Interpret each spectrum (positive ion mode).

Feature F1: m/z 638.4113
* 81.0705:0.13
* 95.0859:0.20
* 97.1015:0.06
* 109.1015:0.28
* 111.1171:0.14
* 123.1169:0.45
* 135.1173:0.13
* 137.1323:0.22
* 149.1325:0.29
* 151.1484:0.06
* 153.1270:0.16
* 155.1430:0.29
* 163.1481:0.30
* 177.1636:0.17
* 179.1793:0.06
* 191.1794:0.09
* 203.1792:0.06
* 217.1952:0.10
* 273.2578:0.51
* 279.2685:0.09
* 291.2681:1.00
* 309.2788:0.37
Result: Ion formula probably C31H60NO12+. Estimated probability 0.51. Retention 5.8 min.
Peaks:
81.0705 C6H9+
95.0859 C7H11+
97.1015 C7H13+
109.1015 C8H13+
111.1171 C8H15+
123.1169 C9H15+
135.1173 C10H15+
137.1323 C10H17+
149.1325 C11H17+
151.1484 C11H19+
153.1270 C10H17O+
155.1430 C10H19O+
163.1481 C12H19+
177.1636 C13H21+
179.1793 C13H23+
191.1794 C14H23+
203.1792 C15H23+
217.1952 C16H25+
273.2578 C20H33+
279.2685 C19H35O+
291.2681 C20H35O+
309.2788 C20H37O2+

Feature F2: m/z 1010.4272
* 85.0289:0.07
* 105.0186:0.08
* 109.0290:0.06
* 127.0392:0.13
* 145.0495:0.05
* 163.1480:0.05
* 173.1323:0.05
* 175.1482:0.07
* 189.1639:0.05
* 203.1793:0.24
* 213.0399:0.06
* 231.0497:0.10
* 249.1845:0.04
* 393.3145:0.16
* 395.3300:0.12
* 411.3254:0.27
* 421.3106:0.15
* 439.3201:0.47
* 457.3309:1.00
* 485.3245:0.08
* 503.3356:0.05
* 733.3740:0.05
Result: Ion C45H72NO22S+, likely [M+NH4]+ of C45H68O22S; structure open. Estimated probability 0.79. Retention 5.9 min.
Peaks:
85.0289 C4H5O2+
105.0186 C3H5O4+
109.0290 C6H5O2+
127.0392 C6H7O3+
145.0495 C6H9O4+
163.1480 C12H19+
173.1323 C13H17+
175.1482 C13H19+
189.1639 C14H21+
203.1793 C15H23+
213.0399 C9H9O6+
231.0497 C9H11O7+
249.1845 C16H25O2+
393.3145 C28H41O+
395.3300 C28H43O+
411.3254 C28H43O2+
421.3106 C29H41O2+
439.3201 C29H43O3+
457.3309 C29H45O4+

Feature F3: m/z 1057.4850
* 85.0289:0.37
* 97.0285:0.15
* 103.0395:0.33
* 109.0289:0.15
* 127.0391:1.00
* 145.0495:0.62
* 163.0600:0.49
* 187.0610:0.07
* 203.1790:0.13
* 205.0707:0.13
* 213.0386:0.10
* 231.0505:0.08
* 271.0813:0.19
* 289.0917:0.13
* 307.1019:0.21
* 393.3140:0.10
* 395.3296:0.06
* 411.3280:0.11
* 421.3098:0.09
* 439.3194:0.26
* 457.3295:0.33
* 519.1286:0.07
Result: Ion formula probably C51H77O23+. Estimated probability 0.60. Retention 5.9 min.
Peaks:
85.0289 C4H5O2+
97.0285 C5H5O2+
103.0395 C4H7O3+
109.0289 C6H5O2+
127.0391 C6H7O3+
145.0495 C6H9O4+
163.0600 C6H11O5+
187.0610 C8H11O5+
203.1790 C15H23+
205.0707 C8H13O6+
213.0386 C9H9O6+
231.0505 C9H11O7+
271.0813 C12H15O7+
289.0917 C12H17O8+
307.1019 C12H19O9+
393.3140 C28H41O+
395.3296 C28H43O+
411.3280 C28H43O2+
421.3098 C29H41O2+
439.3194 C29H43O3+
457.3295 C29H45O4+
519.1286 C28H23O10+

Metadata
Organism or sample type: Symphyotrichum dumosum
Instrument: Orbitrap Fusion
Material: leaf
Setting: botanical garden, adult live plants
Project: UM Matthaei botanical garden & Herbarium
